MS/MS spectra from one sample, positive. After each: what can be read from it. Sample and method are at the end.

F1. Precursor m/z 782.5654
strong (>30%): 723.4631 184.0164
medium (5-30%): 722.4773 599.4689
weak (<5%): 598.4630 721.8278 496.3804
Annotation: Ion formula probably C44H81NO8P+. This scan alone may not settle the call. Much of the strong signal is not assigned to this ion. Eluted at 1131 s.

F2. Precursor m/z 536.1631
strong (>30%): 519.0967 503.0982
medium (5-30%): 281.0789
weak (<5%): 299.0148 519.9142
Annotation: Reads as siloxane background ion. This scan alone may not settle the call. Estimated probability 0.93. Eluted at 1109 s.

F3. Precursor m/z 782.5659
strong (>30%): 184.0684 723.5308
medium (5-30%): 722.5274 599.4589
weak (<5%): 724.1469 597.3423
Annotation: Ion formula probably C44H81NO8P+. Much of the strong signal is not assigned to this ion. Eluted at 1122 s.

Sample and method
Source: Homo sapiens
Preparation in this study: Modified Folch chloroform/methanol extraction of 25 µL plasma; reversed-phase CSH C18 LC with positive ESI on an LTQ Orbitrap Velos; Agilent 6560 IM-QTOF also used.
Extract: modified Folch chloroform/methanol
Material: plasma
Method: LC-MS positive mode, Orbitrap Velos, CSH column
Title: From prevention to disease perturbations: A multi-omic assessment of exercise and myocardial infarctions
